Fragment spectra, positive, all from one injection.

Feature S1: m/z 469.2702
strong (>30%): 98.9842 [H4O4P+] 155.0105 [C3H8O5P+] 183.0420 [C5H12O5P+]
medium (5-30%): 57.0704 [C4H9+] 67.0546 [C5H7+] 81.0701 [C6H9+] 89.0598 91.0542 [C7H7+] 93.0700 [C7H9+] 95.0856 [C7H11+] 105.0700 [C8H9+] 107.0856 [C8H11+] 119.0857 [C9H11+] 121.1014 [C9H13+] 127.0158 [C2H8O4P+] 131.0861 [C10H11+] 133.1013 [C10H13+] 147.1170 [C11H15+] 171.1169 [C13H15+] 184.0456 185.1327 [C14H17+] 189.1640 [C14H21+] 203.1797 [C15H23+] 269.2261 [C20H29+] 287.2366 [C20H31O+]
weak (<5%): 156.0138 157.1013 [C12H13+] 447.3468
Assignment: Tentative composition C25H42O6P+. This ion alone may not settle the call. Confidence 0.87. Elutes at 5.7 min.

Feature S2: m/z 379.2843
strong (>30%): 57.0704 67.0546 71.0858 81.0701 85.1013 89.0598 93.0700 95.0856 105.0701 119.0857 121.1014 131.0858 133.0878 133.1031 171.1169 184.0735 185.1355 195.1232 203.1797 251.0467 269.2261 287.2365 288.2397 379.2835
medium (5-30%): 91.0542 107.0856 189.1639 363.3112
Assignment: Small ions: 171.1169 C13H15+, 131.0858 C10H11+, 121.1014 C9H13+, 119.0857 C9H11+, 107.0856 C8H11+, 105.0701 C8H9+, 95.0856 C7H11+, 93.0700 C7H9+, 91.0542 C7H7+, 89.0598 C4H9O2+, 85.1013 C6H13+, 81.0701 C6H9+, 71.0858 C5H11+, 67.0546 C5H7+, 57.0704 C4H9+. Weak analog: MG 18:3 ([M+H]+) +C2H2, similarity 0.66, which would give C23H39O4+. Elutes at 5.6 min.

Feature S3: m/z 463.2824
strong (>30%): 81.0700 [C6H9+] 95.0855 [C7H11+] 98.9842 [H4O4P+] 155.0105 [C3H8O5P+] 183.0420 [C5H12O5P+] 337.2733 [C21H37O3+] 338.2766
medium (5-30%): 55.0548 [C4H7+] 57.0340 [C3H5O+] 57.0704 [C4H9+] 67.0546 [C5H7+] 69.0702 [C5H9+] 79.0544 [C6H7+] 83.0857 [C6H11+] 93.0700 [C7H9+] 97.1012 [C7H13+] 107.0856 [C8H11+] 109.1013 [C8H13+] 119.0858 [C9H11+] 121.1014 [C9H13+] 123.1170 [C9H15+] 127.0156 [C2H8O4P+] 133.1015 [C10H13+] 147.1170 [C11H15+] 184.0453 201.0525 [C5H14O6P+] 263.2367 [C18H31O+] 447.3471
Assignment: Tentatively CCCCCC=CCC=CCCCCCCCC(=O)OCC(O)COP(=O)(O)OCC or a related isomer (C23H43O7P, [M+H]+). Class: Glycerophospholipids. Confidence 0.60. Elutes at 5.7 min.
Possible structures for C23H43O7P [M+H]+ (probability): CCCCCC=CCC=CCCCCCCCC(=O)OCC(O)COP(=O)(O)OCC, p=0.60 | CCCCCC=CCC=CCCCCCCCC(=O)OC(CO)COP(=O)(O)OCC (in silico), p=0.03 | none of these, p=0.37

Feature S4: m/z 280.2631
strong (>30%): 67.0546 [C5H7+] 69.0702 [C5H9+] 81.0701 [C6H9+] 83.0857 [C6H11+] 95.0856 [C7H11+] 97.1012 [C7H13+] 109.1013 [C8H13+] 123.1170 [C9H15+] 245.2262 [C18H29+ (loss of H2O + NH3)] 263.2366 [C18H31O+ (loss of NH3)] 280.2629 [C18H34NO+ precursor]
medium (5-30%): 55.0548 [C4H7+] 57.0704 [C4H9+] 71.0859 [C5H11+] 93.0699 [C7H9+] 100.0758 [C5H10NO+] 107.0856 [C8H11+] 119.0858 [C9H11+] 121.1014 [C9H13+] 133.1015 [C10H13+] 135.1171 [C10H15+] 137.1328 [C10H17+] 147.1170 [C11H15+] 149.1327 [C11H17+] 161.1326 163.1481 [C12H19+] 175.1484 264.2400
Assignment: A weak lead: FA 18:2 amide, C18H33NO, [M+H]+. Confidence 0.66. Elutes at 5.6 min.

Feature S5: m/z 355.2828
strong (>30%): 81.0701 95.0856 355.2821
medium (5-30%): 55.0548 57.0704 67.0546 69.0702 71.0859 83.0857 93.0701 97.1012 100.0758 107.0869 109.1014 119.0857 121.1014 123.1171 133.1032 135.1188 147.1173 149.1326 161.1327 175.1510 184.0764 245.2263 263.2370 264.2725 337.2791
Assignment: Small ions: 149.1326 C11H17+, 147.1173 C11H15+, 123.1171 C9H15+, 121.1014 C9H13+, 119.0857 C9H11+, 109.1014 C8H13+, 97.1012 C7H13+, 95.0856 C7H11+, 93.0701 C7H9+, 83.0857 C6H11+, 81.0701 C6H9+, 71.0859 C5H11+, 69.0702 C5H9+, 67.0546 C5H7+, 57.0704 C4H9+, 55.0548 C4H7+. Elutes at 5.6 min.

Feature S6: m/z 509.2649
strong (>30%): 104.1070 148.9976 [C2H7NaO4P+] 339.2894 509.2648 [C25H43NaO7P+ precursor]
medium (5-30%): 57.0704 [C4H9+] 67.0546 [C5H7+] 69.0702 [C5H9+] 79.0544 [C6H7+] 81.0700 [C6H9+] 83.0857 [C6H11+] 86.0965 89.0597 91.0542 [C7H7+] 93.0699 [C7H9+] 95.0856 [C7H11+] 97.1012 [C7H13+] 98.9842 107.0856 [C8H11+] 109.1013 [C8H13+] 119.0858 [C9H11+] 121.1013 [C9H13+] 155.0105 183.0420 184.0736 [C9H12O4+•] 223.0340 [C5H13NaO6P+] 383.2561 401.2668 429.3193
Assignment: C25H43NaO7P+; most likely C25H43O7P as [M+Na]+. No structure assigned. Confidence 0.90. Elutes at 5.7 min.
Possible structures for C25H43O7P [M+Na]+ (probability): CCCCCC=CCC=CCC=CCC=CCCCC(=O)OCC(O)COP(=O)(O)OCC (in silico), p=0.16 | none of these, p=0.84

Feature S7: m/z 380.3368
strong (>30%): 89.0598 133.0862
medium (5-30%): 57.0704 [C4H9+] 71.0858 [C5H11+] 81.0700 [C6H9+] 85.1013 [C6H13+] 90.0631 107.0704 [C4H11O3+] 151.0966 [C6H15O4+] 177.1124 195.1231 [C8H19O5+] 288.2398 363.3107 [C20H43O5+ (loss of NH3)] 364.3140
weak (<5%): 67.0546 69.0702 73.0651 83.0857 95.0856 [C7H11+] 97.1013 [C7H13+] 119.0858 121.1013 [C9H13+] 184.0737 203.1798 257.2473 269.2260 270.2295 287.2365
Assignment: [M+NH4]+ of C20H42O5; probably 3,6,9,12-Tetraoxatetracosan-1-ol, CCCCCCCCCCCCOCCOCCOCCOCCO or a near isomer. Class: Organooxygen compounds. Confidence 0.78. Elutes at 5.6 min.
Possible structures for C20H42O5 [M+NH4]+ (probability): 3,6,9,12-Tetraoxatetracosan-1-ol, CCCCCCCCCCCCOCCOCCOCCOCCO, p=0.78 | 2-[2-[2-[2-(3-methylundecoxy)ethoxy]ethoxy]ethoxy]ethanol, CCCCCCCCC(C)CCOCCOCCOCCOCCO, p=0.06 | none of these, p=0.16

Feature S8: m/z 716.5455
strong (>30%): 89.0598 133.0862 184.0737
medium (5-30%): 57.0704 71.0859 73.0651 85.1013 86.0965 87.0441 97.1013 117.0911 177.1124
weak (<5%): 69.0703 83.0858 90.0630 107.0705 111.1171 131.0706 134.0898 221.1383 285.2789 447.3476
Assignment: Small ions: 97.1013 C7H13+, 89.0598 C4H9O2+, 87.0441 C4H7O2+, 86.0965 C5H12N+, 85.1013 C6H13+, 71.0859 C5H11+, 57.0704 C4H9+. Elutes at 5.7 min.

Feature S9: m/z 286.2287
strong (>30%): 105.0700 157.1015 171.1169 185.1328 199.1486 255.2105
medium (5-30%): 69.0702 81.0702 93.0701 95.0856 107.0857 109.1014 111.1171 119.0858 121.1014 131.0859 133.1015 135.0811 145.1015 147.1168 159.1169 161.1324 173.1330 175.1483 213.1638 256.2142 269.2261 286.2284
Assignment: Small ions: 173.1330 C13H17+, 171.1169 C13H15+, 161.1324 C12H17+, 159.1169 C12H15+, 157.1015 C12H13+, 147.1168 C11H15+, 145.1015 C11H13+, 133.1015 C10H13+, 131.0859 C10H11+, 121.1014 C9H13+, 119.0858 C9H11+, 111.1171 C8H15+, 109.1014 C8H13+, 107.0857 C8H11+, 105.0700 C8H9+, 95.0856 C7H11+, 93.0701 C7H9+, 81.0702 C6H9+, 69.0702 C5H9+. Elutes at 5.7 min.

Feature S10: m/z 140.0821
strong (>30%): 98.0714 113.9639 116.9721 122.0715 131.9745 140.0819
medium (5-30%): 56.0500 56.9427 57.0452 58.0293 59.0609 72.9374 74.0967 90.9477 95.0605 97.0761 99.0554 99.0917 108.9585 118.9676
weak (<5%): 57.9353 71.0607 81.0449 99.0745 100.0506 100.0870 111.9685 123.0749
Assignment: C6H10N3O+; most likely C6H9N3O as [M+H]+. No structure assigned. Elutes at 5.6 min.

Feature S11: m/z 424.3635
strong (>30%): 89.0598 133.0862
medium (5-30%): 57.0704 [C4H9+] 71.0859 [C5H11+] 85.0285 [C4H5O2+] 85.1013 [C6H13+] 177.1124 239.1489 [C10H23O6+] 407.3370 [C22H47O6+ (loss of NH3)] 408.3407
weak (<5%): 73.0651 [C4H9O+] 90.0630 97.1013 99.1168 134.0895 151.0966 [C6H15O4+] 257.2473
Assignment: Tentatively Laureth-5, CCCCCCCCCCCCOCCOCCOCCOCCOCCO or a related isomer (C22H46O6, [M+NH4]+). Confidence 0.69. Elutes at 5.6 min.
Possible structures for C22H46O6 [M+NH4]+ (probability): Laureth-5, CCCCCCCCCCCCOCCOCCOCCOCCOCCO, p=0.69 | CCCCCC(C)CCCCCOCCOCCOCCOCCOCCO, p=0.07 | CCCCCCCCC(C)CCOCCOCCOCCOCCOCCO, p=0.06 | CCCCCCC(C)CCCCOCCOCCOCCOCCOCCO, p=0.03 | none of these, p=0.15

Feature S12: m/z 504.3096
strong (>30%): 98.9842 [H4O4P+] 119.0857 [C9H11+] 127.0156 [C2H8O4P+] 155.0105 [C3H8O5P+] 183.0420 [C5H12O5P+] 269.2260 [C20H29+] 287.2364 [C20H31O+] 361.2738 [C23H37O3+]
medium (5-30%): 67.0546 [C5H7+] 79.0544 [C6H7+] 81.0700 [C6H9+] 91.0542 [C7H7+] 93.0699 [C7H9+] 95.0855 [C7H11+] 105.0700 [C8H9+] 107.0856 [C8H11+] 109.1012 [C8H13+] 121.1013 [C9H13+] 129.0548 [C6H9O3+] 131.0858 [C10H11+] 133.1014 [C10H13+] 145.1014 [C11H13+] 147.1171 [C11H15+] 171.1169 [C13H15+] 189.1641 [C14H21+] 201.0525 [C5H14O6P+] 203.1797 [C15H23+] 362.2769
Assignment: C25H47NO7P+; most likely C25H43O7P as [M+NH4]+. No structure assigned. Confidence 0.89. Elutes at 5.7 min.
Possible structures for C25H43O7P [M+NH4]+ (probability): CCCCCC=CCC=CCC=CCC=CCCCC(=O)OCC(O)COP(=O)(O)OCC (in silico), p=0.17 | CCCCCC=CCC=CCC=CCC=CCCCC(=O)OC(CO)COP(=O)(O)OCC (in silico), p=0.04 | none of these, p=0.79

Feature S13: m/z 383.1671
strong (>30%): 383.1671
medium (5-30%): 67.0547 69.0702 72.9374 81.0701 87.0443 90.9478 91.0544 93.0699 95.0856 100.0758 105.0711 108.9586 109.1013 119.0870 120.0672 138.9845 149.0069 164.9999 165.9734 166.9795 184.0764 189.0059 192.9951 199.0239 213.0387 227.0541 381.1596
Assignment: Likely iron adduct ion: FeC14H35N2O4S+. Confidence 0.77. Elutes at 5.7 min.

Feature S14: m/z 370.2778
strong (>30%): 85.0285 [C4H5O2+] 370.2777 [C17H40NO7+ precursor]
medium (5-30%): 55.0548 [C4H7+] 57.0704 [C4H9+] 67.0546 [C5H7+] 69.0702 [C5H9+] 71.0859 [C5H11+] 76.0218 79.0544 [C6H7+] 81.0701 [C6H9+] 83.0857 [C6H11+] 87.0264 93.0701 [C7H9+] 95.0856 [C7H11+] 97.1013 [C7H13+] 101.0433 107.0857 [C8H11+] 109.1013 [C8H13+] 121.1015 [C9H13+] 123.1171 [C9H15+] 135.1189 266.2838 267.2875 324.2725
weak (<5%): 58.9960 307.2494 [C16H35O5+ (loss of CH5NO2)] 335.2461 353.2576
Assignment: Tentative composition C17H40NO7+. The call may need more than this one scan. Confidence 0.55. Elutes at 5.7 min.

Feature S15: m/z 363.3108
strong (>30%): 89.0598 126.0222
medium (5-30%): 57.0704 [C4H9+] 71.0859 [C5H11+] 85.1013 [C6H13+] 95.0856 [C7H11+] 133.0862 195.1232 [C8H19O5+]
weak (<5%): 69.0702 81.0700 [C6H9+] 83.0857 [C6H11+] 97.1012 107.0704 [C4H11O3+] 108.0115 109.1014 177.1124
Assignment: C20H43O5+; most likely C20H42O5 as [M+H]+. No structure assigned. Class: Organooxygen compounds. Confidence 0.97. Elutes at 5.6 min.
Possible structures for C20H42O5 [M+H]+ (probability): 3,6,9,12-Tetraoxatetracosan-1-ol, CCCCCCCCCCCCOCCOCCOCCOCCO, p=0.27 | none of these, p=0.73

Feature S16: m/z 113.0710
strong (>30%): 83.0606 [C4H7N2+ (loss of CH2O)]
medium (5-30%): 54.0344 [C3H4N+ (loss of C2H5NO)] 56.0500 [C3H6N+ (loss of C2H3NO)] 60.0449 [C2H6NO+ (loss of C3H3N)] 70.0655 [C4H8N+ (loss of HNCO)] 71.0607 [C3H7N2+ (loss of C2H2O)] 72.0811 72.9374 84.0639 85.0762 [C4H9N2+ (loss of CO)] 89.0021 95.0604 [C5H7N2+ (loss of H2O)] 96.0808 97.0762 98.0073 113.0712 [C5H9N2O+ precursor]
weak (<5%): 68.0498 70.0529 72.0447 73.0763 90.0008 99.0061
Assignment: C5H9N2O+; most likely C5H8N2O as [M+H]+. No structure assigned. Confidence 0.78. Elutes at 5.7 min.

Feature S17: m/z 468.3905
strong (>30%): 89.0597 133.0862
medium (5-30%): 57.0704 [C4H9+] 71.0858 [C5H11+] 73.0650 [C4H9O+] 85.1013 [C6H13+] 177.1123 257.2473 [C16H33O2+] 283.1746 [C12H27O7+] 451.3633 [C24H51O7+ (loss of NH3)]
weak (<5%): 90.0630 97.1012 99.1168 134.0894 452.3665
Assignment: Tentatively Hexaethylene glycol monododecyl ether, CCCCCCCCCCCCOCCOCCOCCOCCOCCOCCO or a related isomer (C24H50O7, [M+NH4]+). Confidence 0.57. Elutes at 5.5 min.
Possible structures for C24H50O7 [M+NH4]+ (probability): Hexaethylene glycol monododecyl ether, CCCCCCCCCCCCOCCOCCOCCOCCOCCOCCO, p=0.57 | none of these, p=0.43

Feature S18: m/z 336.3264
strong (>30%): 57.0704 [C4H9+] 67.0546 [C5H7+] 69.0702 [C5H9+] 71.0858 [C5H11+] 81.0701 [C6H9+] 83.0857 [C6H11+] 89.0598 95.0856 [C7H11+] 97.1013 [C7H13+] 109.1013 [C8H13+] 121.1014 [C9H13+] 123.1170 [C9H15+] 151.0967 301.2884 [C22H37+ (loss of H2O + NH3)] 319.3001 [C22H39O+ (loss of NH3)]
medium (5-30%): 55.0548 [C4H7+] 85.1013 [C6H13+] 93.0699 [C7H9+] 107.0856 [C8H11+] 111.1170 [C8H15+] 119.0859 [C9H11+] 133.0863 133.1014 [C10H13+] 135.1171 [C10H15+] 147.1170 [C11H15+] 161.1325 [C12H17+] 320.3032 336.3256 [C22H42NO+ precursor]
Assignment: A weak lead: FA 22:2 amide, C22H41NO, [M+H]+. Confidence 0.61. Elutes at 5.6 min.

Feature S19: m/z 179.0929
strong (>30%): 137.0826 [C6H9N4+ (loss of C2H2O)]
medium (5-30%): 68.0499 [C4H6N+] 95.0605 [C5H7N2+ (loss of C3H4N2O)] 96.0556 [C4H6N3+ (loss of C4H5NO)] 97.0762 [C5H9N2+ (loss of C3H2N2O)] 110.0715 [C5H8N3+ (loss of C3H3NO)] 111.9685 112.0872 [C5H10N3+ (loss of C3HNO)] 120.0561 [C6H6N3+ (loss of C2H5NO)] 136.0873 [C7H10N3+ (loss of HNCO)] 138.0868 138.1026 139.0981 179.0932 [C8H11N4O+ precursor]
weak (<5%): 70.0655 111.0918 116.9722 119.0493 122.0716 [C6H8N3+ (loss of C2H3NO)] 161.0822 162.1026
Assignment: C8H11N4O+; most likely C8H10N4O as [M+H]+. No structure assigned. Confidence 0.85. Elutes at 5.7 min.

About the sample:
Organism or sample type: Mus musculus
Acquired on: Q-Exactive
Preparation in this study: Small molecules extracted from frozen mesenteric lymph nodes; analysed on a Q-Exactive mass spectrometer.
Run details: latitude and longitude as deposited: 32.84 N, 117.26 W; genotype: LDLR knockout; time: 6 weeks; treatment: IHH exposure in chamber; material: mesenteric lymph node; medium: high-fat diet
Dataset: Mouse Mesenteric Lymph Node Metabolites
MassIVE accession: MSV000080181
